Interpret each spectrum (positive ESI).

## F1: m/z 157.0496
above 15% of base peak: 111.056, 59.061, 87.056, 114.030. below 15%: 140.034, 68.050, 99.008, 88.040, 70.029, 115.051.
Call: Composition C7H9O4+; not identified further. This scan alone may not settle the call. Elutes at 3.2 min.

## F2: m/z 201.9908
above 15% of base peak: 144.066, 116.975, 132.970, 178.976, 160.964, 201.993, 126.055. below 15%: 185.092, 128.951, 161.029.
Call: Formula: undetermined. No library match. Elutes at 3.3 min.

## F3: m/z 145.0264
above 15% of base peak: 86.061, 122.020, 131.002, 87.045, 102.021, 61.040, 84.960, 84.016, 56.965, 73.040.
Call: Precursor loses HNCO to 102.021. Small ions: 73.040 C2H5N2O+. Formula: undetermined. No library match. Elutes at 3.3 min.

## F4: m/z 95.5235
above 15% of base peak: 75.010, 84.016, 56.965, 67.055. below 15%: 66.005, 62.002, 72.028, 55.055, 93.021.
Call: Formula: undetermined. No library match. Elutes at 3.3 min.

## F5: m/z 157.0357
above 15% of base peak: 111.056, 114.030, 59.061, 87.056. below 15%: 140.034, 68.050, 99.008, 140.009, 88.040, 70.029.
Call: Tentative composition C4H5N4O3+. Elutes at 3.3 min.

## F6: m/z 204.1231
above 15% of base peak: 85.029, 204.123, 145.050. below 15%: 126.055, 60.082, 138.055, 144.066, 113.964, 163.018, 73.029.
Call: [M]+ of C9H18NO4; a weak lead is Acetylcarnitine, CC(=O)OC(CC(=O)O)C[N+](C)(C)C or something close to it. Elutes at 3.4 min.
Structure candidates for C9H18NO4 [M+H]+, most likely first: Acetylcarnitine, CC(=O)OC(CC(=O)O)C[N+](C)(C)C: 30%; something else: 70%
Assigned peaks: 60.082 = C3H10N+; 73.029 = C3H5O2+; 85.029 = C4H5O2+; 126.055 = C6H8NO2+; 138.055 = C7H8NO2+; 144.066 = C6H10NO3+; 145.050 = C6H9O4+; 204.123 = C9H18NO4+ precursor

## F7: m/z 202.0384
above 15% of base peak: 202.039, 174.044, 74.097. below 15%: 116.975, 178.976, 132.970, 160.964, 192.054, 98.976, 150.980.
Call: Precursor loses CO to 174.044. Formula: undetermined. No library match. Elutes at 3.5 min.

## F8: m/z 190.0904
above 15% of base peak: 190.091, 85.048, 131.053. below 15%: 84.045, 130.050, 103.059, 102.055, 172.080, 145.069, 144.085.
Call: Composition C7H13N2O4+; not identified further. The selected precursor is its M+1 isotope peak. Elutes at 3.5 min.

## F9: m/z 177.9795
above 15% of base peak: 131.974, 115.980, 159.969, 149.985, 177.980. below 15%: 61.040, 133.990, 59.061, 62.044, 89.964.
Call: Likely inorganic or metal-containing ion. Elutes at 3.7 min.

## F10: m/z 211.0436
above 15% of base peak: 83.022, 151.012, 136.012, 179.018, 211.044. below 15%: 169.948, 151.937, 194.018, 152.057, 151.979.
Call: Tentative composition C5H8N4NaO4+. Elutes at 3.7 min.
Assigned peaks: 136.012 = C3H3N3NaO2+; 151.012 = C4H4N2NaO3+; 179.018 = C4H4N4NaO3+; 211.044 = C5H8N4NaO4+ precursor

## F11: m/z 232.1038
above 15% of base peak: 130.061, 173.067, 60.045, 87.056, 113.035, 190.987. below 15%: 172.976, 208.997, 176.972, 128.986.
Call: Tentative composition C7H14N5O4+. Elutes at 3.7 min.
Assigned peaks: 60.045 = C2H6NO+; 87.056 = C3H7N2O+; 113.035 = C4H5N2O2+; 130.061 = C4H8N3O2+; 173.067 = C5H9N4O3+

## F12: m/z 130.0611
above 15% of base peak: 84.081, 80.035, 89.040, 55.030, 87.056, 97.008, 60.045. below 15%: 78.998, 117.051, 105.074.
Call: Composition C4H8N3O2+; not identified further. May be an in-source fragment. Some main peaks are unassigned, so the spectrum may be mixed. Elutes at 3.7 min.

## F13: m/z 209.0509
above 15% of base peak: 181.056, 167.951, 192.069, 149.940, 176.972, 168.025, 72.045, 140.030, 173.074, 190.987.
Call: Precursor loses CO to 181.056, HCl to 173.074. Formula: undetermined. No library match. Elutes at 3.8 min.

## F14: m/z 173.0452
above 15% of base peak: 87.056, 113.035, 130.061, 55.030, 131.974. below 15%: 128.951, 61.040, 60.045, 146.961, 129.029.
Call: Small ions: 113.035 C4H5N2O2+, 55.030 C2H3N2+. Formula: undetermined. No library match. Elutes at 3.8 min.

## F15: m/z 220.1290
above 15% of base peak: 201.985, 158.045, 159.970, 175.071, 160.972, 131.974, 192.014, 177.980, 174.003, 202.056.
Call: Tentative composition C8H18N3O4+. Another ion of the same compound would help confirm this. Elutes at 3.8 min.

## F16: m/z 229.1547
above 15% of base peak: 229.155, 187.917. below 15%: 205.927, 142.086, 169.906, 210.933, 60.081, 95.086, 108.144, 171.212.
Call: Small ions: 95.086 C7H11+, 60.081 C3H10N+. Formula: undetermined. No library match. Elutes at 3.8 min.

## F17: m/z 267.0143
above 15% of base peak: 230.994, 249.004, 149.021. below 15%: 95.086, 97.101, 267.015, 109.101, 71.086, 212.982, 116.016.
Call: Precursor loses H2O to 249.004, 2 H2O to 230.994. Formula candidates: C12H11O3S2+ (56% of fragment height). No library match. Elutes at 3.9 min.

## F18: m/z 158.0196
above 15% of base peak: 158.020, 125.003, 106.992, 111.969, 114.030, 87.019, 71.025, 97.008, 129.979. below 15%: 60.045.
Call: C4H4N3O4+; most likely C4H3N3O4 as [M+H]+. No structure assigned. Some main peaks are unassigned, so the spectrum may be mixed. Elutes at 4.2 min.

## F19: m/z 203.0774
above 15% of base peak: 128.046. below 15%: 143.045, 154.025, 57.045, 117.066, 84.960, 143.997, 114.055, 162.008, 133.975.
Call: C6H11N4O4+; most likely C6H10N4O4 as [M+H]+. No structure assigned. Elutes at 4.2 min.
Assigned peaks: 57.045 = C2H5N2+; 114.055 = C5H8NO2+; 117.066 = C4H9N2O2+; 128.046 = C4H6N3O2+; 143.045 = C5H7N2O3+; 154.025 = C5H4N3O3+

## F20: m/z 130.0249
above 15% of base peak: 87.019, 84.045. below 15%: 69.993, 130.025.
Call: Likely Cyanuric acid, Oc1nc(O)nc(O)n1 (C3H3N3O3, [M+H]+). Elutes at 4.2 min.
Structure candidates for C3H3N3O3 [M+H]+, most likely first: Cyanuric acid, Oc1nc(O)nc(O)n1: 74%; Cyamelide, N=c1oc(=N)oc(=N)o1: 3%; something else: 23%
Assigned peaks: 69.993 = C2NO2+; 87.019 = C2H3N2O2+; 130.025 = C3H4N3O3+ precursor

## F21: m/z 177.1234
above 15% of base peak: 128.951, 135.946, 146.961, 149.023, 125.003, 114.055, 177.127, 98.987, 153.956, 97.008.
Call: Tentative composition C7H17N2O3+. Another ion of the same compound would help confirm this. Some main peaks are unassigned, so the spectrum may be mixed. Elutes at 4.2 min.

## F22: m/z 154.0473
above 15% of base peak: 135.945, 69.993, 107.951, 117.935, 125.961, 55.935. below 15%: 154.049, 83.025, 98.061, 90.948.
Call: Composition C5H9NNaO3+; not identified further. Another ion of the same compound would help confirm this. Some main peaks are unassigned, so the spectrum may be mixed. Elutes at 4.3 min.

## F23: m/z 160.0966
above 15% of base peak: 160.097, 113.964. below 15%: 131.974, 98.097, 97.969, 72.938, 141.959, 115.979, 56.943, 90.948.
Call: Tentative composition C7H14NO3+. This spectrum alone may not be enough to confirm it. Elutes at 4.3 min.

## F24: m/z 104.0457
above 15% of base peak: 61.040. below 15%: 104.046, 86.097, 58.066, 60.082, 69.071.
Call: Tentative composition C2H6N3O2+. This spectrum alone may not be enough to confirm it. Elutes at 4.3 min.

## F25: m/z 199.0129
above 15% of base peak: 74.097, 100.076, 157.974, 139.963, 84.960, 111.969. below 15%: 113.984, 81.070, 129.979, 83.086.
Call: Probably not a sample metabolite as such: calcium adduct ion, CaC4H10NO4Na+. Elutes at 4.5 min.

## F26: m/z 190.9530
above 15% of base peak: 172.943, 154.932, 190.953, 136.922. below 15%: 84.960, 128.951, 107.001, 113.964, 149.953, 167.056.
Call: Likely inorganic or metal-containing ion. Elutes at 5.5 min.

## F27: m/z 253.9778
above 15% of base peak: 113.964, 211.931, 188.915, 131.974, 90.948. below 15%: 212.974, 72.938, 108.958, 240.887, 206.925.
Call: Likely inorganic or metal-containing ion. Elutes at 5.5 min.

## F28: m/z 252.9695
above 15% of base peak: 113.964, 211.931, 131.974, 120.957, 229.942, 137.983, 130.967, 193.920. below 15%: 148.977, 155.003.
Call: Likely inorganic or metal-containing ion. Elutes at 5.6 min.

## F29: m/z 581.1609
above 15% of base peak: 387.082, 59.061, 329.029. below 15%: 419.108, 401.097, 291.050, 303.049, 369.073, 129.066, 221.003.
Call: Precursor loses C6H12O6 to 401.097. Small ions: 59.061 C2H7N2+. Formula candidates: C25H29N2O14+ (76% of fragment height). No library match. Elutes at 6.8 min.

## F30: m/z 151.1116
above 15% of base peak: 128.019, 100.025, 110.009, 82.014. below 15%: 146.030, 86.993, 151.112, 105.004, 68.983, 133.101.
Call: Composition C10H15O+; not identified further. Some main peaks are unassigned, so the spectrum may be mixed. Elutes at 7.2 min.

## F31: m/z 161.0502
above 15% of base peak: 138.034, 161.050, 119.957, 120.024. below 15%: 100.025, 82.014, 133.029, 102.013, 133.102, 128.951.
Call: Formula: undetermined. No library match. Elutes at 7.2 min.

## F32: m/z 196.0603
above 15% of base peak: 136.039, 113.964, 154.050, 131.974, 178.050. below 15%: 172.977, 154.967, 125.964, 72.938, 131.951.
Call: Tentatively N-Acetyl Mesalazine, CC(=O)Nc1ccc(O)c(C(=O)O)c1 (C9H9NO4, [M+H]+). Class: Benzene and substituted derivatives. Elutes at 7.3 min.
Structure candidates for C9H9NO4 [M+H]+, most likely first: N-Acetyl Mesalazine, CC(=O)Nc1ccc(O)c(C(=O)O)c1: 51%; something else: 49%
Assigned peaks: 136.039 = C7H6NO2+; 154.050 = C7H8NO3+; 178.050 = C9H8NO3+

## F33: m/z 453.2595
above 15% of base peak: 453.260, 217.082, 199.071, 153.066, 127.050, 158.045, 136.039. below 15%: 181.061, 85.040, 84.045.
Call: Formula candidates: C23H37N2O7+ (85% of fragment height). If C23H37N2O7+: fragments: 217.082 C8H13N2O5+, 199.071 C8H11N2O4+, 181.061 C8H9N2O3+, 158.045 C6H8NO4+, 153.066 C7H9N2O2+, 136.039 C7H6NO2+, 127.050 C5H7N2O2+, 85.040 C3H5N2O+, 84.045 C4H6NO+. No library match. Elutes at 8.0 min.

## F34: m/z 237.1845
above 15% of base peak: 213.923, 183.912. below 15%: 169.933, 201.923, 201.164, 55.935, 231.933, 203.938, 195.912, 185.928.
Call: C15H25O2+; most likely C15H24O2 as [M+H]+. No structure assigned. Some main peaks are unassigned, so the spectrum may be mixed. Elutes at 8.3 min.

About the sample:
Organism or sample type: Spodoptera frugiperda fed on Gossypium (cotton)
MS platform: Q Exactive
Preparation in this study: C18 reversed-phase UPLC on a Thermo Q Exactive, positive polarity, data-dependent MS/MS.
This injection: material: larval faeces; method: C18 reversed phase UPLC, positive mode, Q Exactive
Title: Massive Cotton pos gutcontent faeces
